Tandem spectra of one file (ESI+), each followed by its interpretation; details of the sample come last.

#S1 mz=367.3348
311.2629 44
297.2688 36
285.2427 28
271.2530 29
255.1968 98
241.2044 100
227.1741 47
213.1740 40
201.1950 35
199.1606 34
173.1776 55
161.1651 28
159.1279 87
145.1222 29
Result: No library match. No confident formula. Low-mass fragments fit 161.1651 C8H21N2O+, 145.1222 C8H17O2+. tR 27.8 min.

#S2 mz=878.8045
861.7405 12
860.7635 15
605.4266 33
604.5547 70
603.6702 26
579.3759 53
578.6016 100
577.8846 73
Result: Best ion formula, uncertain: C55H106NO6+. What was isolated is the M+2 isotope of that ion. tR 28.0 min.

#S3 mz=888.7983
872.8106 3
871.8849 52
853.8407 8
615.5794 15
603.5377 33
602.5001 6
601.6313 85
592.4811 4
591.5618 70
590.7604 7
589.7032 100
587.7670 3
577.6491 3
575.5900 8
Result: Best ion formula, uncertain: C56H106NO6+. tR 27.8 min.

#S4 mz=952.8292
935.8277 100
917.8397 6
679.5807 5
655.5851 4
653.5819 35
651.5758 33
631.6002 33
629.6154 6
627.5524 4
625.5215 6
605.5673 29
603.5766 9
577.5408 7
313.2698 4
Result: The ion is C61H110NO6+. This scan alone may not settle the call. (p = 0.96). tR 27.9 min.
Peak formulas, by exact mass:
605.5673 C43H73O+
625.5215 C41H69O4+
631.6002 C42H79O3+
935.8277 C61H109NO5+•

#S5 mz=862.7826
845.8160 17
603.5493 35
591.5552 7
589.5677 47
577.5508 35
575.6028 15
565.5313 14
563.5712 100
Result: Best ion formula, uncertain: C54H104NO6+. This scan alone may not settle the call. tR 27.7 min.

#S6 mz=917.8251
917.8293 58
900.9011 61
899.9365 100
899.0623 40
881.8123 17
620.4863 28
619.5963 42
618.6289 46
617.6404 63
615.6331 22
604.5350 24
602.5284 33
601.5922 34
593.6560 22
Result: Best ion formula, uncertain: C57H109N2O6+. This scan alone may not settle the call. tR 28.0 min.

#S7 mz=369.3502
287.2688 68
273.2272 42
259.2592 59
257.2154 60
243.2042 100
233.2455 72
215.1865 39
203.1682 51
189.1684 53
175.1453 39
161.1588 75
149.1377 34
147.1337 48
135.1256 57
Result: Best ion formula, uncertain: C27H45+. This scan alone may not settle the call. Some main peaks are unassigned, so the spectrum may be mixed. tR 27.8 min.

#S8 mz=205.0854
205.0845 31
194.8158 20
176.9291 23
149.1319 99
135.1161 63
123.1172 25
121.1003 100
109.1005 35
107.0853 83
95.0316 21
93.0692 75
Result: The ion is C12H13O3+. tR 27.8 min.

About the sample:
Organism: Homo sapiens
Study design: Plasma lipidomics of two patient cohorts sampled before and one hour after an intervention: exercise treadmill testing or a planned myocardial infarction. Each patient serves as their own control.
This injection: method: LC-MS positive mode, Orbitrap Velos, CSH column; extract: modified Folch chloroform/methanol; material: plasma
Data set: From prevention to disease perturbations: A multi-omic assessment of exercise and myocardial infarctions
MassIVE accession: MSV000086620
